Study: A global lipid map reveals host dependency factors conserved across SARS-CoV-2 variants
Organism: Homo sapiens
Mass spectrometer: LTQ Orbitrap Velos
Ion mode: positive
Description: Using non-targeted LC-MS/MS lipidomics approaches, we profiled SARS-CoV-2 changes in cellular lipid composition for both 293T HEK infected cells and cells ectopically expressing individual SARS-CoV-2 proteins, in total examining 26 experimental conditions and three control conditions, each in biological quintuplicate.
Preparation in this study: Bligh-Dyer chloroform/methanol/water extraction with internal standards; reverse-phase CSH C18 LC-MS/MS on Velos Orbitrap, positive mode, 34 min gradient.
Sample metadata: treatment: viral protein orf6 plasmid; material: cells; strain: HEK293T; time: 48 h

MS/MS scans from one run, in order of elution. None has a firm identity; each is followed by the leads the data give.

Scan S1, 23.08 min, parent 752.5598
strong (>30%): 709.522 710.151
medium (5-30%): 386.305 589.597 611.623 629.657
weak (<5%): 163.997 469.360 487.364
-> Tentative composition C41H80NNaO7P+. This scan alone may not settle the call. Some main peaks are unassigned, so the spectrum may be mixed.

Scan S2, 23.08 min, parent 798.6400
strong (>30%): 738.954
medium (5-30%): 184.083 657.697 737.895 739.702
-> Tentative composition C46H89NO7P+. This scan alone may not settle the call. Some main peaks are unassigned, so the spectrum may be mixed.

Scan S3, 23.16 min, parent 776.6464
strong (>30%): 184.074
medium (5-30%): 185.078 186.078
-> Probably PC O-36:1, C44H88NO7P, as [M+H]+. What was isolated is the M+2 isotope of that ion.

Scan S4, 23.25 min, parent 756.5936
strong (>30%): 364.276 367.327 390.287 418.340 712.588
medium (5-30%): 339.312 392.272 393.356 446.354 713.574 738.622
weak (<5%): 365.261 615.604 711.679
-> Tentative composition C43H83NO7P+. This scan alone may not settle the call.

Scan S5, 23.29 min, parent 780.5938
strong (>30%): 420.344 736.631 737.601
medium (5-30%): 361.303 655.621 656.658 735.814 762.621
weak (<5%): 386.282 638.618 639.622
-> Tentative composition C45H83NO7P+.

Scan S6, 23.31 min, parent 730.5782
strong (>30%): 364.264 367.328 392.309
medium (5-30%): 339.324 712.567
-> Tentative composition C41H81NO7P+.
Annotated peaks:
  m/z 364.264 C18H39NO4P+
  m/z 712.567 C41H79NO6P+ (loss of H2O)

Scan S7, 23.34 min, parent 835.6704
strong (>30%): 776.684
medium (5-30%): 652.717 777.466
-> Tentative composition C47H93N2NaO6P+. This scan alone may not settle the call.

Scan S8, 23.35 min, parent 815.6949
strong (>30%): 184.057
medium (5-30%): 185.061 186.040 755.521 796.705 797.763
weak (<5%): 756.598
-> Tentative composition C47H94N2O6P+. What was isolated is the M+2 isotope of that ion.

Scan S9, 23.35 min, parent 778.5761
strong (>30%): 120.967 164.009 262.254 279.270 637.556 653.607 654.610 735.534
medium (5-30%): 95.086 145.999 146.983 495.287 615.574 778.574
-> Likely formula C43H82NO7P ([M+Na]+, ion C43H82NNaO7P+). Likely class: Glycerophospholipids.
Annotated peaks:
  m/z 95.086 C7H11+
  m/z 145.999 C2H6NNaO3P+
  m/z 146.983 C2H5NaO4P+
  m/z 164.009 C2H8NNaO4P+
  m/z 262.254 C18H32N+
  m/z 279.270 C19H35O+
  m/z 495.287 C25H45NaO6P+
  m/z 615.574 C41H75O3+ (loss of C2H7NNaO4P)
  m/z 735.534 C41H77NaO7P+ (loss of C2H5N)
  m/z 778.574 precursor

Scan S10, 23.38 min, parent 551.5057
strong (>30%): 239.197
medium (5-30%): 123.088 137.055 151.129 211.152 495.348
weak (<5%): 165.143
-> Ion formula C35H67O4+; adduct and structure open. This scan alone may not settle the call. Some main peaks are unassigned, so the spectrum may be mixed.

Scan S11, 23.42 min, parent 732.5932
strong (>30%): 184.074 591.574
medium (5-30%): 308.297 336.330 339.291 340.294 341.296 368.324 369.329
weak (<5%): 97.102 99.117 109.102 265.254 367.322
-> Tentative composition C41H83NO7P+. Likely class: Glycerophospholipids.
Annotated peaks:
  m/z 97.102 C7H13+
  m/z 99.117 C7H15+
  m/z 184.074 C5H15NO4P+
  m/z 265.254 C18H33O+
  m/z 308.297 C20H38NO+
  m/z 339.291 C21H39O3+
  m/z 367.322 C23H43O3+
  m/z 591.574 C39H75O3+ (loss of C2H8NO4P)

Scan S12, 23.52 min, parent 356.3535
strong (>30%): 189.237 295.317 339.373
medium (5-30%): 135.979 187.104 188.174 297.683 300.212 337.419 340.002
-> Tentative composition C22H46NO2+. Some main peaks are unassigned, so the spectrum may be mixed.

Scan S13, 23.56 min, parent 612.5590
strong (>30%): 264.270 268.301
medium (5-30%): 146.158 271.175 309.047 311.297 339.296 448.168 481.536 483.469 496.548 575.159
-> Tentative composition C37H74NO5+.
Annotated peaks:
  m/z 264.270 C18H34N+
  m/z 268.301 C18H38N+
  m/z 311.297 C20H39O2+
  m/z 481.536 C33H69O+ (loss of C4H5NO4)
  m/z 496.548 C33H70NO+ (loss of C4H4O4)

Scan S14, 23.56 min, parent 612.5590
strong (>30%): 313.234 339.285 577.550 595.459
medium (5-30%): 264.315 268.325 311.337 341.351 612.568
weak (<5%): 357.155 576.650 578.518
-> Tentative composition C37H74NO5+. Some main peaks are unassigned, so the spectrum may be mixed.

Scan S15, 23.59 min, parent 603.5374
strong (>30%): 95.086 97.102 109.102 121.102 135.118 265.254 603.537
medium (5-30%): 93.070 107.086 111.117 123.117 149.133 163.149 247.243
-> Likely formula C39H72O5 ([M+H-H2O]+, ion C39H71O4+).
Annotated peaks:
  m/z 93.070 C7H9+
  m/z 95.086 C7H11+
  m/z 97.102 C7H13+
  m/z 107.086 C8H11+
  m/z 109.102 C8H13+
  m/z 111.117 C8H15+
  m/z 121.102 C9H13+
  m/z 123.117 C9H15+
  m/z 135.118 C10H15+
  m/z 149.133 C11H17+
  m/z 163.149 C12H19+
  m/z 247.243 C18H31+
  m/z 265.254 C18H33O+
  m/z 603.537 precursor

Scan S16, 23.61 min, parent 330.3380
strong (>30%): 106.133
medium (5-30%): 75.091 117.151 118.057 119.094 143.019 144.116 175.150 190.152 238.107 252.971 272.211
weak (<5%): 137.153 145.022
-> Tentative composition C20H44NO2+. Some main peaks are unassigned, so the spectrum may be mixed.

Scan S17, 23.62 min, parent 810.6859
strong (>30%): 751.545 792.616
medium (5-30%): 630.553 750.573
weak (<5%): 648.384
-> Tentative composition C48H92NO8+. This scan alone may not settle the call. Some main peaks are unassigned, so the spectrum may be mixed.

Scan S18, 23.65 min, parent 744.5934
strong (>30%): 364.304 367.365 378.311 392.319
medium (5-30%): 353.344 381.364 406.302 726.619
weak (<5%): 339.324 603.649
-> Tentative composition C42H83NO7P+. This scan alone may not settle the call.

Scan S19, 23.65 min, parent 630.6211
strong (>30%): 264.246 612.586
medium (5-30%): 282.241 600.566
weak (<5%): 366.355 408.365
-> Tentatively the lipid Cer 42:2;O2 (C42H81NO3, [M+H-H2O]+). This scan alone may not settle the call.
Annotated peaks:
  m/z 612.586 C42H76O2+•

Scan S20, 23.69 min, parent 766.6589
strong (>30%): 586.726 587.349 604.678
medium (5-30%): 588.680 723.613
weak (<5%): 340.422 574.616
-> Ion formula C46H88NO7+; adduct and structure open. This scan alone may not settle the call. Some main peaks are unassigned, so the spectrum may be mixed.

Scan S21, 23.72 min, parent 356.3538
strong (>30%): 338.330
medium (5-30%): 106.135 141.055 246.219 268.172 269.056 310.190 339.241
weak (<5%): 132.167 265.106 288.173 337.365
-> Ion formula C22H46NO2+; adduct and structure open. Some main peaks are unassigned, so the spectrum may be mixed.

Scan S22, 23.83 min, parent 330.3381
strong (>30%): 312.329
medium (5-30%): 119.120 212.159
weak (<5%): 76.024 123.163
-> Tentative composition C20H44NO2+. This scan alone may not settle the call.

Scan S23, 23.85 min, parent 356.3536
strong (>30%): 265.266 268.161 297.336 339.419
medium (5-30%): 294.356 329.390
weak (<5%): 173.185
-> Tentative composition C22H46NO2+. Some main peaks are unassigned, so the spectrum may be mixed.

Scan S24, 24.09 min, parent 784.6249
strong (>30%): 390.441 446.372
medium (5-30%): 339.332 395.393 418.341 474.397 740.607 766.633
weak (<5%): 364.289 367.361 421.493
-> Tentative composition C45H87NO7P+. Some main peaks are unassigned, so the spectrum may be mixed.

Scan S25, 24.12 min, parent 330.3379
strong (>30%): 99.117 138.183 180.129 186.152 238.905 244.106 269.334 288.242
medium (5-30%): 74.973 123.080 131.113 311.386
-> Tentative composition C20H44NO2+. Some main peaks are unassigned, so the spectrum may be mixed.

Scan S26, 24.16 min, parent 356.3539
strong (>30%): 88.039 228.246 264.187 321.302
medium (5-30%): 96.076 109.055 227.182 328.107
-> Ion formula C22H46NO2+; adduct and structure open.
Annotated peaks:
  m/z 88.039 C3H6NO2+

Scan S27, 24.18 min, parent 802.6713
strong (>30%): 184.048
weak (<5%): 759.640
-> Tentative composition C46H93NO7P+. This scan alone may not settle the call.

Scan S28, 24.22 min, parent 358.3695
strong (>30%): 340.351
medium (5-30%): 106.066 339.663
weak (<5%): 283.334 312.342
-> Tentative composition C22H48NO2+. Some main peaks are unassigned, so the spectrum may be mixed.

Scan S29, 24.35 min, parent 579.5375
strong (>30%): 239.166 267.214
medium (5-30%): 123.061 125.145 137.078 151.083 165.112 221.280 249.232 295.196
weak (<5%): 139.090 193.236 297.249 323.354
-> Ion formula C37H71O4+; adduct and structure open. This scan alone may not settle the call.
